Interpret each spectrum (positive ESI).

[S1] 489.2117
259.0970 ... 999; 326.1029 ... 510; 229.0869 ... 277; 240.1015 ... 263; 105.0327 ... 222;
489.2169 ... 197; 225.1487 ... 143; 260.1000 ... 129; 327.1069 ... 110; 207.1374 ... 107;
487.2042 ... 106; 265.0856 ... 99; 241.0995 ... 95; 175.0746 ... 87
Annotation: Assigned ions: 259.0970 C15H15O4+, 225.1487 C13H21O3+, 207.1374 C13H19O2+, 105.0327 C7H5O+. Best ion formula, uncertain: C26H33O9+. RT = 154 s

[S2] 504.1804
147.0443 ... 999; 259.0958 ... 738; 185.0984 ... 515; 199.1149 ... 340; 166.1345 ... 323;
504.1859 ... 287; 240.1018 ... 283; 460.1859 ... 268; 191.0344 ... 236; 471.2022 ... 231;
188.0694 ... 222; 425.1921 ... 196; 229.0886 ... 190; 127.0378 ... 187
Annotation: Not annotated. RT = 141 s

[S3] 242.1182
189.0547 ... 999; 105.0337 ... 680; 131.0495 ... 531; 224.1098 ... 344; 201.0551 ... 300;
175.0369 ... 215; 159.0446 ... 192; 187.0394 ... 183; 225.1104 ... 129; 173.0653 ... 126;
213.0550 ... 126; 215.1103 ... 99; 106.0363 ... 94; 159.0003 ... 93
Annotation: Assigned ions: 159.0446 C10H7O2+, 131.0495 C9H7O+, 105.0337 C7H5O+. Composition C15H16NO2+; not identified further. Much of the strong signal is not assigned to this ion. RT = 154 s

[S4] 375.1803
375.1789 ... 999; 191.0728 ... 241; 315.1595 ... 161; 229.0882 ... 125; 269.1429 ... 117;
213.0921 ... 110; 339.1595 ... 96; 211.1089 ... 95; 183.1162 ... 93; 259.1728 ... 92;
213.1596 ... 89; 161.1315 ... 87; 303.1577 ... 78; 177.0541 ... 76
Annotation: Precursor loses 2 H2O to 339.1595, C2H4O2 to 315.1595. RT = 154 s

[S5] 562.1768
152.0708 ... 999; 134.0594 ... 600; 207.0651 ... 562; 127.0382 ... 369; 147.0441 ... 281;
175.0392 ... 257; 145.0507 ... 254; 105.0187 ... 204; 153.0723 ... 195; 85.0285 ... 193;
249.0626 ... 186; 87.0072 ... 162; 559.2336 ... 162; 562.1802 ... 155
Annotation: Likely formula C23H31NO15 ([M+H]+, ion C23H32NO15+). RT = 148 s

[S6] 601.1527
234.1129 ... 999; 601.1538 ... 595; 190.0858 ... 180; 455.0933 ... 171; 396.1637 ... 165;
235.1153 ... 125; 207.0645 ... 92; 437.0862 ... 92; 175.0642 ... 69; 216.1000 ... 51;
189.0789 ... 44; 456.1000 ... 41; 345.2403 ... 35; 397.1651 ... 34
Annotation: Likely formula C27H30O14 ([M+Na]+, ion C27H30NaO14+). Much of the strong signal is not assigned to this ion. RT = 140 s

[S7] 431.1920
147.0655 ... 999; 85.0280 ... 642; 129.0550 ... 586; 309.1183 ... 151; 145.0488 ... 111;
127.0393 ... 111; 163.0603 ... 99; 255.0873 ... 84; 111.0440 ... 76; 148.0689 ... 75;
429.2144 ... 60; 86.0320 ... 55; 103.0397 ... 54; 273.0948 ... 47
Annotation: [M+H]+ of C20H30O10; probably 2-Phenylethyl D-rutinoside, CC1OC(OCC2OC(OCCc3ccccc3)C(O)C(O)C2O)C(O)C(O)C1O or a near isomer. RT = 126 s.
Structure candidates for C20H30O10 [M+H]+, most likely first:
- 2-Phenylethyl D-rutinoside, CC1OC(OCC2OC(OCCc3ccccc3)C(O)C(O)C2O)C(O)C(O)C1O 0.18
- other 0.82

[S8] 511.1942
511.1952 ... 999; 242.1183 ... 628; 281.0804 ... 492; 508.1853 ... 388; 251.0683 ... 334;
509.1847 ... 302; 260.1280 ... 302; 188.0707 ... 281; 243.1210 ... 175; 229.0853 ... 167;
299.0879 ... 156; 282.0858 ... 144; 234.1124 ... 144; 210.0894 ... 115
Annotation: Best ion formula, uncertain: C26H32NaO9+. This scan alone may not settle the call. RT = 124 s

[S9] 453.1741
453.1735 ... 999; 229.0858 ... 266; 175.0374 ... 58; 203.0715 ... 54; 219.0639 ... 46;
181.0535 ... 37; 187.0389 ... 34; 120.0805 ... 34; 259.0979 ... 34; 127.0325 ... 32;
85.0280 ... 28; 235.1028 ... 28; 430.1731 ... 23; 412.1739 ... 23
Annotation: By mass alone: 120.0805 C8H10N+, 85.0280 C4H5O2+. RT = 125 s

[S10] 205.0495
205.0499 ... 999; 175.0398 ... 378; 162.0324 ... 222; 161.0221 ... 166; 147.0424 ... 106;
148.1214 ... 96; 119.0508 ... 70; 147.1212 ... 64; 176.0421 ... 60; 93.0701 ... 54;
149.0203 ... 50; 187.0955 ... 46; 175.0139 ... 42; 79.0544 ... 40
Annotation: Composition C11H9O4+; not identified further. RT = 143 s

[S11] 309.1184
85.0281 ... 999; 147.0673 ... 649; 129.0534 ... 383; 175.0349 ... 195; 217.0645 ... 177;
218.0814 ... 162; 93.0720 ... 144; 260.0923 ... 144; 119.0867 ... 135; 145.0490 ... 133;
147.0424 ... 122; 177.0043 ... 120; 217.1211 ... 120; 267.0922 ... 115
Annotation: Peaks explained: 145.0490 C6H9O4+, 85.0281 C4H5O2+. Best ion formula, uncertain: C12H21O9+. RT = 125 s

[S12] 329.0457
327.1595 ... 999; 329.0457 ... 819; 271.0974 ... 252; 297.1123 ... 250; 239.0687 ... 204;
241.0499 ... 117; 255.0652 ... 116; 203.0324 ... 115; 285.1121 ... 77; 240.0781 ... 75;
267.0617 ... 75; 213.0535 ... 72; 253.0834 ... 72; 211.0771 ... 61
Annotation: Composition C15H14NaO5S+; not identified further. Another ion of the same compound would help confirm this. RT = 158 s

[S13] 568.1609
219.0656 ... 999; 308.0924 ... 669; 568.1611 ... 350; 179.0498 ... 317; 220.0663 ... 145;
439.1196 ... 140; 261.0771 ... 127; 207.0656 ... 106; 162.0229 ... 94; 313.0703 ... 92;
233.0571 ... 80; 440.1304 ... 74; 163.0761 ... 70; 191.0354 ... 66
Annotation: Peaks explained: 219.0656 C12H11O4+, 179.0498 C13H7O+. Likely formula C24H29N3O11S ([M+H]+, ion C24H30N3O11S+). RT = 127 s.
Structure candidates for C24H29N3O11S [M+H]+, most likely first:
- COc1cc2oc(=O)ccc2cc1C(SCC(NC(=O)CCC(N)C(=O)O)C(=O)NCC(=O)O)C(O)C(C)=O 0.10
- CC1(C)Oc2cc(O)c3ccc(=O)oc3c2C(SCC(NC(=O)CCC(N)C(=O)O)C(=O)NCC(=O)O)C1O (in silico) 0.09
- CC1(C)Oc2c(O)cc3ccc(=O)oc3c2C(SCC(NC(=O)CCC(N)C(=O)O)C(=O)NCC(=O)O)C1O (in silico) 0.03
- other 0.78

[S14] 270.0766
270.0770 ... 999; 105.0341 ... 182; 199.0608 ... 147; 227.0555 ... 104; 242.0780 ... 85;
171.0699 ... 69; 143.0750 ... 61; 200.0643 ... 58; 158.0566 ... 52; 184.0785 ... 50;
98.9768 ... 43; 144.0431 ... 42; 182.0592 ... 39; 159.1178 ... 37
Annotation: Best ion formula, uncertain: C15H12NO4+. RT = 148 s

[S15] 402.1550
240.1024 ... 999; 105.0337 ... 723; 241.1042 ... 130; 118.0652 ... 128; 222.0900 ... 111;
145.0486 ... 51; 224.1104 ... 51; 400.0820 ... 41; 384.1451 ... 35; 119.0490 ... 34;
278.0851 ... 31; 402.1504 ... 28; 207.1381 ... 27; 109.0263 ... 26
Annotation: Best ion formula, uncertain: C21H24NO7+. Another ion of the same compound would help confirm this. RT = 135 s

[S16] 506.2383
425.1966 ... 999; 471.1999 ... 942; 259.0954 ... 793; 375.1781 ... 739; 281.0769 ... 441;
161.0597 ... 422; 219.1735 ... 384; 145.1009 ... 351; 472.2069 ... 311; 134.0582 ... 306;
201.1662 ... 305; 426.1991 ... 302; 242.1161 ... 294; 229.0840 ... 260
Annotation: Likely formula C26H32O9 ([M+NH4]+, ion C26H36NO9+). RT = 151 s.
Structure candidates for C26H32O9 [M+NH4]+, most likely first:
- Ichangin, CC(C)(O)C1CC(=O)C2(C)C(CCC3(C)C(c4ccoc4)OC(=O)C4OC432)C12COC(=O)CC2O 0.18
- other 0.82

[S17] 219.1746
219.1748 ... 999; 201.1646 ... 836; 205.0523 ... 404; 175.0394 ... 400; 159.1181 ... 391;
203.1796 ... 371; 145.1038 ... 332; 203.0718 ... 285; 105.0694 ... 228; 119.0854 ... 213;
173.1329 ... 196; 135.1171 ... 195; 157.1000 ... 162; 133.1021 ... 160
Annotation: Composition C15H23O+; not identified further. RT = 139 s

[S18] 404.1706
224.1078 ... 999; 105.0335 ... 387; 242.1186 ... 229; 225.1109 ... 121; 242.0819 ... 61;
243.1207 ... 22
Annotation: Tentatively O=C(NCC(OC1OC(CO)C(O)C(O)C1O)c1ccccc1)c1ccccc1 or a related isomer (C21H25NO7, [M+H]+). RT = 155 s.
Structure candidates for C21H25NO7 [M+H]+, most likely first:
- O=C(NCC(OC1OC(CO)C(O)C(O)C1O)c1ccccc1)c1ccccc1 0.70
- other 0.30

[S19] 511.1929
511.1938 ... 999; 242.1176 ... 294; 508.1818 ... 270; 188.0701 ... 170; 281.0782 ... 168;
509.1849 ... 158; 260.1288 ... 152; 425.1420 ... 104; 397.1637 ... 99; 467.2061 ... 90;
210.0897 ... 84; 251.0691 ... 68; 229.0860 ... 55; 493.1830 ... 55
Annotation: Best ion formula, uncertain: C26H32NaO9+. This scan alone may not settle the call. RT = 149 s

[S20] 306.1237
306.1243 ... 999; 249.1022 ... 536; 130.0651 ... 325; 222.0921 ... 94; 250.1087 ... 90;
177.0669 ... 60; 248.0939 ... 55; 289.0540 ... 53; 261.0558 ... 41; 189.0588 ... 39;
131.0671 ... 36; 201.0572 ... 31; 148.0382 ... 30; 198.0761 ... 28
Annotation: Assigned ions: 249.1022 C16H13N2O+, 222.0921 C15H12NO+, 130.0651 C9H8N+. Likely formula C18H15N3O2 ([M+H]+, ion C18H16N3O2+). RT = 150 s

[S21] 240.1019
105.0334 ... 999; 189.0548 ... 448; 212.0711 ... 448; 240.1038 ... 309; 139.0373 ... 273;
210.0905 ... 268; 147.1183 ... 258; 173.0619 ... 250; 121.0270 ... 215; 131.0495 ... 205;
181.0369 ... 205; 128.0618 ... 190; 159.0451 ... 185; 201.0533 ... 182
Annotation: Best ion formula, uncertain: C15H14NO2+. Much of the strong signal is not assigned to this ion. RT = 149 s

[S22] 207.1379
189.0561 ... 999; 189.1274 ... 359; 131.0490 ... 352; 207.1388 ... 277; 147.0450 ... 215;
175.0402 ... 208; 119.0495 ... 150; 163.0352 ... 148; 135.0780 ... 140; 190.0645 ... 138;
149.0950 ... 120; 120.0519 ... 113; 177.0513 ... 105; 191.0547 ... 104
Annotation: Composition C13H19O2+; not identified further. Much of the strong signal is not assigned to this ion. RT = 133 s

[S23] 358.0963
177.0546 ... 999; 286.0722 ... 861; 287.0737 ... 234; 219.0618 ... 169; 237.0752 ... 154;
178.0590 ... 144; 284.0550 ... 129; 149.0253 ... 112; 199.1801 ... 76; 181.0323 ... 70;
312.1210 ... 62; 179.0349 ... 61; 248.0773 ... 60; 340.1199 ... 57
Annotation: Likely formula C15H19NO7S ([M+H]+, ion C15H20NO7S+). This scan alone may not settle the call. RT = 147 s

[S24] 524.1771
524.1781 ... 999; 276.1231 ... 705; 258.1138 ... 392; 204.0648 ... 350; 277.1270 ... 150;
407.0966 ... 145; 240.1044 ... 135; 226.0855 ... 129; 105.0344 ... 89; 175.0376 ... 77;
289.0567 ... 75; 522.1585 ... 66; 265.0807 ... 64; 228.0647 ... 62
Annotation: Formula candidates: C21H32N3NaO9P+ (100% of fragment height). RT = 145 s

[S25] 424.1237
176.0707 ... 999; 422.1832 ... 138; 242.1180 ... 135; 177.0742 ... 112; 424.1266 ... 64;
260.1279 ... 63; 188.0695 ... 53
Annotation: Main product ions: 242.1180 C15H16NO2+, 176.0707 C10H10NO2+. Likely formula C19H21NO10 ([M+H]+, ion C19H22NO10+). RT = 143 s.
Structure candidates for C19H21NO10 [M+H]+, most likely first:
- Cn1c(=O)cc(OC2OC(COC(=O)CC(=O)O)C(O)C(O)C2O)c2ccccc21 (in silico) 0.14
- other 0.86

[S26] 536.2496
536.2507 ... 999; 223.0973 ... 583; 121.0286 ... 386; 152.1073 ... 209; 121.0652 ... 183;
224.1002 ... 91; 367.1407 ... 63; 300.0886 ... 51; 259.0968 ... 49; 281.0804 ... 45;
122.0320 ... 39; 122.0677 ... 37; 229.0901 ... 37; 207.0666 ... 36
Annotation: By mass alone: 152.1073 C9H14NO+, 121.0652 C8H9O+. RT = 126 s

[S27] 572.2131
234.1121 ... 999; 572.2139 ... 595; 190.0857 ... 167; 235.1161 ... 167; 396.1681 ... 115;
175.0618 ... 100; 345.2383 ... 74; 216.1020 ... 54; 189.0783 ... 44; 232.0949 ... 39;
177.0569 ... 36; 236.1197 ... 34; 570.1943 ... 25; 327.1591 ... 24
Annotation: Best ion formula, uncertain: C29H34NO11+. RT = 150 s

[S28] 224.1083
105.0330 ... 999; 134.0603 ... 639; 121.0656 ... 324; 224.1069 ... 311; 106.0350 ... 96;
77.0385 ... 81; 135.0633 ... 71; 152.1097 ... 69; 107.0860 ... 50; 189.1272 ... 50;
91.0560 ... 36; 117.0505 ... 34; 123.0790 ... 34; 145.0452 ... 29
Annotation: Composition C15H14NO+; not identified further. This scan alone may not settle the call. RT = 155 s.
Structure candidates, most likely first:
- Benzamide, N-[(2S)-2-hydroxy-2-phenylethyl]-, O=C(NCC(O)c1ccccc1)c1ccccc1 as [M+H-H2O]+ 0.14
- 2,5-diphenyl-4,5-dihydro-1,3-oxazole, c1ccc(C2=NCC(c3ccccc3)O2)cc1 as [M+H]+ 0.05
- other 0.81

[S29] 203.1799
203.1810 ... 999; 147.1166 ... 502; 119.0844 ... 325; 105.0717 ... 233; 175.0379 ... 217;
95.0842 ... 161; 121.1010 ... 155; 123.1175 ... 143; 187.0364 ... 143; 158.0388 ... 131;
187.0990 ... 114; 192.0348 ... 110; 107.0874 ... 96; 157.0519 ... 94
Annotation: Precursor loses C4H8 to 147.1166. By mass alone: 147.1166 C11H15+, 123.1175 C9H15+, 121.1010 C9H13+. RT = 144 s

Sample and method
Organism or sample type: Citrus sinensis
Acquired on: maXis 4G
Preparation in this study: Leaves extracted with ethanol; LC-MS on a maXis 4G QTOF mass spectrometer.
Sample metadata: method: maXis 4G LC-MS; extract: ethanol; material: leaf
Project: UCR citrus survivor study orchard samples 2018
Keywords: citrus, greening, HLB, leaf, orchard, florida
